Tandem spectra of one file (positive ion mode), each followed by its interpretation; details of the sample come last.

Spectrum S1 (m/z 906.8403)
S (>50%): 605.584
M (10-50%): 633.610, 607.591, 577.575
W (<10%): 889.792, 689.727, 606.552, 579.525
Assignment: C57H112NO6+; most likely C57H108O6 as [M+NH4]+. No structure assigned. This scan alone may not settle the call. tR 4339 s.
Peak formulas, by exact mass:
m/z 605.584 C40H77O3+

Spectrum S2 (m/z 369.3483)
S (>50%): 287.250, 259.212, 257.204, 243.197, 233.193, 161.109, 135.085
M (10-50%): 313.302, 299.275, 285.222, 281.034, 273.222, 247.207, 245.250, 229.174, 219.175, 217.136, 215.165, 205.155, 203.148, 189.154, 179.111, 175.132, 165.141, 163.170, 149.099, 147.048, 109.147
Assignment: Composition C27H45+; not identified further. This scan alone may not settle the call. Some main peaks are unassigned, so the spectrum may be mixed. tR 4336 s.

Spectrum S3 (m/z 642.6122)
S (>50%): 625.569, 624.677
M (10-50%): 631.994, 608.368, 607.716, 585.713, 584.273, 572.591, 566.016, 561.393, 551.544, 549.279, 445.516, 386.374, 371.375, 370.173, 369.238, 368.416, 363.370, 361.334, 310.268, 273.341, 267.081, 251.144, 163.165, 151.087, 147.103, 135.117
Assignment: Best ion formula, uncertain: C43H80NO2+. This scan alone may not settle the call. Some main peaks are unassigned, so the spectrum may be mixed. tR 4357 s.

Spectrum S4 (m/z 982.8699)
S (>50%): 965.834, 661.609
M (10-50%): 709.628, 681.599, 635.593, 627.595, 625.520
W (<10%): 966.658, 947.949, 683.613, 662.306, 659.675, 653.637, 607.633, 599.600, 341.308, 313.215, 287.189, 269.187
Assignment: Best ion formula, uncertain: C63H116NO6+. tR 4331 s.
Peak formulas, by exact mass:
m/z 709.628 C44H85O6+
m/z 681.599 C42H81O6+
m/z 661.609 C43H81O4+
m/z 653.637 C42H85O4+
m/z 635.593 C41H79O4+

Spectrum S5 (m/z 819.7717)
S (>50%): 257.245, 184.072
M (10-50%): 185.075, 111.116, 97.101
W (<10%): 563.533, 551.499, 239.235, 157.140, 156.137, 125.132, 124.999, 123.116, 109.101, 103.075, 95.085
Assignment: Fragments with one fitting formula: 111.116 C8H15+, 109.101 C8H13+, 97.101 C7H13+, 95.085 C7H11+. tR 4316 s.

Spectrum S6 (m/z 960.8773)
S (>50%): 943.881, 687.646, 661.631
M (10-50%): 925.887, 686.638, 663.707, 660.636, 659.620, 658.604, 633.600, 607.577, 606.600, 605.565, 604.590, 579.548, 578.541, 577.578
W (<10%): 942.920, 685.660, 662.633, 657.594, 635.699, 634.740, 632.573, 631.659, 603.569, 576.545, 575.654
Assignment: Best ion formula, uncertain: C61H116NO6+. The selected precursor is its M+2 isotope peak. tR 4328 s.

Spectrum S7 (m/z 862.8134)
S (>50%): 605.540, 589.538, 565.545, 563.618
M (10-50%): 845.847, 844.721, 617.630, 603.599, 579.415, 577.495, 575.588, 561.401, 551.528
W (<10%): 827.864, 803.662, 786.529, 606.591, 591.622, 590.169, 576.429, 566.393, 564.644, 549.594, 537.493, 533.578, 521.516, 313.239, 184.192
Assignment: Best ion formula, uncertain: C55H108NO5+. This scan alone may not settle the call. tR 4342 s.

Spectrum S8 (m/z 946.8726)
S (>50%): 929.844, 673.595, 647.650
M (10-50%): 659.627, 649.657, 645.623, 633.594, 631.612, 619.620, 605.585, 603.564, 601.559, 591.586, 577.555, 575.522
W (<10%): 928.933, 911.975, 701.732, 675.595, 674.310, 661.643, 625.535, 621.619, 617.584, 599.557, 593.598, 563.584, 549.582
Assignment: Best ion formula, uncertain: C60H116NO6+. tR 4349 s.

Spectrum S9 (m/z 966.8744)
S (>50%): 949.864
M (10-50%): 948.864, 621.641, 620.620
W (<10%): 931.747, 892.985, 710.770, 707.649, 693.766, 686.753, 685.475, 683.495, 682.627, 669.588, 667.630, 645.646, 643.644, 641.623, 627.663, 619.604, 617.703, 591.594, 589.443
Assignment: C63H116NO5+; most likely C63H115NO5 as [M+H]+. No structure assigned. tR 4337 s.

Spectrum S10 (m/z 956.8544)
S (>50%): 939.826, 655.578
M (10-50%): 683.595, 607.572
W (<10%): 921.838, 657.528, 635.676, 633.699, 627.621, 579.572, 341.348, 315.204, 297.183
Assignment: Composition C61H114NO6+; not identified further. This scan alone may not settle the call. tR 4318 s.

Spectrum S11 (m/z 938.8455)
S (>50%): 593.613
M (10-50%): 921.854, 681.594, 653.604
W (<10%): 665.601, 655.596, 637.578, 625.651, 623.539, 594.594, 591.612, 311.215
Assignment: Best ion formula, uncertain: C61H112NO5+. This scan alone may not settle the call. tR 4339 s.

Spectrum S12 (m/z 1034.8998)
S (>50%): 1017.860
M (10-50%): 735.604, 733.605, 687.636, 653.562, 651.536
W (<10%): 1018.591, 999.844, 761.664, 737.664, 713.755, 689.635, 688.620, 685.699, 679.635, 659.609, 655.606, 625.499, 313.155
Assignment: Best ion formula, uncertain: C67H120NO6+. tR 4324 s.

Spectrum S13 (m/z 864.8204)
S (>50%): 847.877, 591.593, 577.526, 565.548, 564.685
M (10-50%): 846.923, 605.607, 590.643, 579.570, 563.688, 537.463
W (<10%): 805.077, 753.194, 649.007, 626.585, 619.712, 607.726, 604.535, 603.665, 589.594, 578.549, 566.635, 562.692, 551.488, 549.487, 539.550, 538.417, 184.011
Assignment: Best ion formula, uncertain: C55H108NO5+. The selected precursor is its M+2 isotope peak. tR 4318 s.

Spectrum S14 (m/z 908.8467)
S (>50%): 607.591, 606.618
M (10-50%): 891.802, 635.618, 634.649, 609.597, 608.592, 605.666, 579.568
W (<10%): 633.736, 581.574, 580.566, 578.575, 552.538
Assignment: Best ion formula, uncertain: C57H112NO6+. The selected precursor is its M+2 isotope peak. tR 4326 s.

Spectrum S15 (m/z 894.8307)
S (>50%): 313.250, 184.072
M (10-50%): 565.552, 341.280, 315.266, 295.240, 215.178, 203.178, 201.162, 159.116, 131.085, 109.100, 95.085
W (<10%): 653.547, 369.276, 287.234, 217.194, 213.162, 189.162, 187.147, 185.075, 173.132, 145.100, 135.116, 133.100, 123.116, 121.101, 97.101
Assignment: Fragments with one fitting formula: 173.132 C13H17+, 159.116 C12H15+, 145.100 C11H13+, 135.116 C10H15+, 133.100 C10H13+, 131.085 C10H11+, 123.116 C9H15+, 121.101 C9H13+, 109.100 C8H13+, 97.101 C7H13+, 95.085 C7H11+. tR 4311 s.

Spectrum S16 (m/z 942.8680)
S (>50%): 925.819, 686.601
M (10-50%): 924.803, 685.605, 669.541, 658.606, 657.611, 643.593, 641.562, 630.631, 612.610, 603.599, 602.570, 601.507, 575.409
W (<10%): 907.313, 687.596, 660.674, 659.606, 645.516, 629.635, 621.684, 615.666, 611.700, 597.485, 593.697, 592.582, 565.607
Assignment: Best ion formula, uncertain: C61H114NO5+. The selected precursor is its M+2 isotope peak. tR 4340 s.

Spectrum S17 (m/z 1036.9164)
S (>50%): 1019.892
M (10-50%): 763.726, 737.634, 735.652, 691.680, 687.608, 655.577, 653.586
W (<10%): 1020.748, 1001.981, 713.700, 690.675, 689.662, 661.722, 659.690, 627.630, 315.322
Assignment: C67H122NO6+; most likely C67H118O6 as [M+NH4]+. No structure assigned. tR 4349 s.
Peak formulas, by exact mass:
m/z 1019.892 C67H119O6+ (NH3 lost)
m/z 763.726 C53H95O2+
m/z 735.652 C49H85NO3+•
m/z 690.675 C45H88NO3+
m/z 653.586 C44H77O3+

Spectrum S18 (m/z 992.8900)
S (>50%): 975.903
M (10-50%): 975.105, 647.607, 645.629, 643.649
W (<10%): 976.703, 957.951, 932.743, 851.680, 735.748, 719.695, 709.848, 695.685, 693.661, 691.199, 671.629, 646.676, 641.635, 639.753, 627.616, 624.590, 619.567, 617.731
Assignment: Best ion formula, uncertain: C65H118NO5+. tR 4345 s.

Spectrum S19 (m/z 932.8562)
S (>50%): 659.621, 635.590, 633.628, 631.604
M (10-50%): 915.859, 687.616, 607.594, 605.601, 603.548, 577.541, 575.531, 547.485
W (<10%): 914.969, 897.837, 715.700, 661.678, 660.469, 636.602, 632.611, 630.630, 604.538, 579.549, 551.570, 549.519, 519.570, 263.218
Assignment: Best ion formula, uncertain: C59H114NO6+. tR 4344 s.

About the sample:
Organism: Mus musculus
Study design: Lipidomics of mouse lungs during normal postnatal development, comparing post-natal day 7, day 14 and adult animals. Lipid fractions from a modified Folch extraction were analysed by LC-MS/MS.
Material: lung
Method: LC-MS/MS lipidomics, HSS T3 column, Velos Orbitrap, positive mode
Strain: C57BL/6J
Dataset: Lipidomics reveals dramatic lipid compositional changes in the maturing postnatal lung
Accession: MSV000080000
